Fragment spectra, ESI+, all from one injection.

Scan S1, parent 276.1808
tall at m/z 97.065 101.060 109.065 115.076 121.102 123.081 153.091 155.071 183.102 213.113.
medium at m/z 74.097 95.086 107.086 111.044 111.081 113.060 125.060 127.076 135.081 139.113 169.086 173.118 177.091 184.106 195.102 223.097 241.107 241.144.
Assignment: Precursor loses H2O + NH3 to 241.144. Assigned ions: 183.102 C10H15O3+, 115.076 C6H11O2+. Ion formula probably C13H26NO5+. Confidence 0.61. Observed at 2.2 min.

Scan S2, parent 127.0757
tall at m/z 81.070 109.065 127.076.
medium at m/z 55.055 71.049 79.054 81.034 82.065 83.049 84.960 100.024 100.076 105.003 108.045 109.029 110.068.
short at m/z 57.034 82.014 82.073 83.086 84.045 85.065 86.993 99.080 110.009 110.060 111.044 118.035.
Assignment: Precursor loses H2O to 109.065, CH2O2 to 81.070. Ion C7H11O2+, likely [M+H]+ of C7H10O2; structure open. Confidence 0.86. Observed at 2.2 min.

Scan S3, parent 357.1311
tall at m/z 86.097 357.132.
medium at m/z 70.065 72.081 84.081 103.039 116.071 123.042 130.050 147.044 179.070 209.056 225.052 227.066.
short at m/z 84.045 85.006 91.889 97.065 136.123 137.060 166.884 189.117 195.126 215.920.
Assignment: By mass alone: 86.097 C5H12N+, 84.081 C5H10N+, 70.065 C4H8N+. Commonly read as 86.097 (leucine or isoleucine immonium), 84.081 (lysine or pipecolate immonium), 70.065 (proline immonium), though other structures fit. Observed at 2.2 min.

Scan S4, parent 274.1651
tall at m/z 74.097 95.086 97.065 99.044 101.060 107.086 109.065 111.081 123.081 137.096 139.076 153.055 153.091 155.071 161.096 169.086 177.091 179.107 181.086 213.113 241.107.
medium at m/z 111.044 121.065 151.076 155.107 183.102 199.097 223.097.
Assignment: Precursor loses C3H9NO2 to 183.102. Ion formula probably C13H24NO5+. Confidence 0.88. Observed at 2.2 min.

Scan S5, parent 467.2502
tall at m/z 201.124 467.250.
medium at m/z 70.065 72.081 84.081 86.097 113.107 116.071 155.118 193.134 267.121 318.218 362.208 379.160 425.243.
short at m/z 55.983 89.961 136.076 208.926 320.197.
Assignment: Ion formula probably C22H35N4O7+. A better scan would help confirm this. Confidence 0.72. Observed at 2.2 min.

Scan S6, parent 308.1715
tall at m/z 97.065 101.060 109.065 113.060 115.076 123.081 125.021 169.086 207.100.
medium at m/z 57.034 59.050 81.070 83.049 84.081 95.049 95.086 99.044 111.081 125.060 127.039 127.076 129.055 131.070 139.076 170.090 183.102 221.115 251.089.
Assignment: Assigned ions: 169.086 C9H13O3+, 115.076 C6H11O2+, 113.060 C6H9O2+, 109.065 C7H9O+, 101.060 C5H9O2+, 97.065 C6H9O+. Ion formula probably C13H26NO7+. Confidence 0.75. Observed at 2.2 min.

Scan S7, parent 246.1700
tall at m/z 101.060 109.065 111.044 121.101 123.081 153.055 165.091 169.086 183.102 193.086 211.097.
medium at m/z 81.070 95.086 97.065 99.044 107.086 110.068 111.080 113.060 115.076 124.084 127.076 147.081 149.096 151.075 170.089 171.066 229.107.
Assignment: Ion C12H24NO4+, likely [M+NH4]+ of C12H20O4; structure open. Confidence 0.75. Observed at 2.2 min.

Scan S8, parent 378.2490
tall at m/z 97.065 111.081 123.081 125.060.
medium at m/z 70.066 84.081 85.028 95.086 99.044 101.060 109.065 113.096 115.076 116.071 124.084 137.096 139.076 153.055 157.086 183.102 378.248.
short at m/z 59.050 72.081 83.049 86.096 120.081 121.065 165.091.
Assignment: Ion C18H36NO7+, likely [M+NH4]+ of C18H32O7; structure open. Confidence 0.87. Observed at 2.2 min.
Chance of each structure for C18H32O7 [M+NH4]+: CC1(C)OCC(C2OC(C)(C)OC2CC2OOC(C)(C)C(C)(C)O2)O1: 0.05 | CC1(C)OCC(C2OC(C)(C)OC2C2OC(C)(C)OC2CCCO)O1: 0.05 | not listed: 0.90

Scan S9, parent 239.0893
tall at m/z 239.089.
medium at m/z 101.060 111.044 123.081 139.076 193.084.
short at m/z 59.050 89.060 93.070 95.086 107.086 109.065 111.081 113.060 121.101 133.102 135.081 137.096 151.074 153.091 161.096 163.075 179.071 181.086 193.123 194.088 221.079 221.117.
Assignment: Precursor loses H2O to 221.079, CH2O2 to 193.084. Ion formula probably C10H16NaO5+. A better scan would help confirm this. Confidence 0.73. Observed at 2.2 min.

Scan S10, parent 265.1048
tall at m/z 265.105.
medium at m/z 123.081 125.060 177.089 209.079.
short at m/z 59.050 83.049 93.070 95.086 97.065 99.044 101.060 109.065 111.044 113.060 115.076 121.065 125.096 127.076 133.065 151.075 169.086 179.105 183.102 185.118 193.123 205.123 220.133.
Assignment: Precursor loses C3H2O3 to 179.105. Ion formula probably C12H18NaO5+. Confidence 0.52. Observed at 2.2 min.

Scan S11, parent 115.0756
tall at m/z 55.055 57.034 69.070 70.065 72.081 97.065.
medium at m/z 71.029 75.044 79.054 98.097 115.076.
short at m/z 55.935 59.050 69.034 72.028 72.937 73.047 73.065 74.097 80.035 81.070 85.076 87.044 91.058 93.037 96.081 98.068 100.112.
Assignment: Precursor loses H2O to 97.065, 2 H2O to 79.054, CH2O2 to 69.070, C2H4O2 to 55.055. By mass alone: 97.065 C6H9O+, 70.065 C4H8N+, 57.034 C3H5O+. Commonly read as 70.065 (proline immonium), though other structures fit. Observed at 2.3 min.

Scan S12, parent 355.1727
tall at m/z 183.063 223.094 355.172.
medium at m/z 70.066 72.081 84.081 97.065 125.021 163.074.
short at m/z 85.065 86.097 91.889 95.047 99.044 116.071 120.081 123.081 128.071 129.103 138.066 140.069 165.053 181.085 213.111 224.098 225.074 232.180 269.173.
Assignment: By mass alone: 84.081 C5H10N+, 72.081 C4H10N+, 70.066 C4H8N+. Tentative formulas, best first: C14H23N6O5+ (93% of fragment height). Observed at 2.3 min.

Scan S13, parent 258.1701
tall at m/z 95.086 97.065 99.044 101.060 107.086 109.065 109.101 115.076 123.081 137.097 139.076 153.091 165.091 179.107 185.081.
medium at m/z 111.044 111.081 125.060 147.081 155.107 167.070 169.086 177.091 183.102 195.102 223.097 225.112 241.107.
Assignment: Ion C13H24NO4+, likely [M+NH4]+ of C13H20O4; structure open. Confidence 0.82. Observed at 2.3 min.

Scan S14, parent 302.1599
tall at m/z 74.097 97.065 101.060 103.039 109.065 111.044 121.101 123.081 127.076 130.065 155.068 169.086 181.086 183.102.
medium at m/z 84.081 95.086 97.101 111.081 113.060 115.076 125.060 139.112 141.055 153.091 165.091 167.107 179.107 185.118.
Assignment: Ion formula probably C14H24NO6+. Confidence 0.79. Observed at 2.3 min.

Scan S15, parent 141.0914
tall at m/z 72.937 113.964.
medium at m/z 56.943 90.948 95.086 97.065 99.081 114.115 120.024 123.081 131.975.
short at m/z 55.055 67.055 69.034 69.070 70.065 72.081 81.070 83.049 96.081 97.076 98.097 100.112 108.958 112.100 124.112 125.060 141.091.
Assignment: Precursor loses C2H2O to 99.081, CH2O2 to 95.086. Ion formula C8H13O2+; adduct and structure open. A better scan would help confirm this. Much of the strong signal is not assigned to this ion. Observed at 2.3 min.

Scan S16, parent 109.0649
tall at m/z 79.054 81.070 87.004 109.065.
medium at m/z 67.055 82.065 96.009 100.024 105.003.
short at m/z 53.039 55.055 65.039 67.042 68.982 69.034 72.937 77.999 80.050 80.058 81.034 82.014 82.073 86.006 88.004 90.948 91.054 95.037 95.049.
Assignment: Precursor loses CO to 81.070, CH2O to 79.054, C2H2O to 67.055. Ion formula C7H9O+; adduct and structure open. A better scan would help confirm this. Confidence 0.98. Observed at 2.3 min.
Chance of each structure for C7H8O [M+H]+: Benzyl alcohol, OCc1ccccc1: 0.06 | 2-propenylfuran, CC=Cc1ccco1: 0.04 | not listed: 0.90

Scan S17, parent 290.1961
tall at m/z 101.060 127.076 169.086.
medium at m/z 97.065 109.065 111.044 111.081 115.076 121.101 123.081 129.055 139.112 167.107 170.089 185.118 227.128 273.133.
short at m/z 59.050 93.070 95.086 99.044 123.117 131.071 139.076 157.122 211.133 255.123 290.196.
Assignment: Ion formula probably C14H28NO5+. Confidence 0.55. Observed at 2.3 min.

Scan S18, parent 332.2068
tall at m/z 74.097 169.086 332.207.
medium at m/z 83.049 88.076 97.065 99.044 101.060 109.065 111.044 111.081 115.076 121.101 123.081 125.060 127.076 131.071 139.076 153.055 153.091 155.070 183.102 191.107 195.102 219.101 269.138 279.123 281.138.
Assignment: Ion formula probably C16H30NO6+. A better scan would help confirm this. Confidence 0.79. Observed at 2.3 min.

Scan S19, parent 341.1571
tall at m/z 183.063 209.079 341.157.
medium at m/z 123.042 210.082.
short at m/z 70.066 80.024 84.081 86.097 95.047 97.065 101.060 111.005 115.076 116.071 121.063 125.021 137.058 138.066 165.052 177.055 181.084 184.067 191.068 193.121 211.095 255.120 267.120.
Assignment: Ion C15H26NaO7+, likely [M+Na]+ of C15H26O7; structure open. Confidence 0.80. Observed at 2.4 min.

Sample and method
Organism or sample type: Mus musculus
Instrument: Q Exactive
Material: feces
Treatment: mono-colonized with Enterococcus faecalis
Project: Mono-Colonized GF Reporter Mice
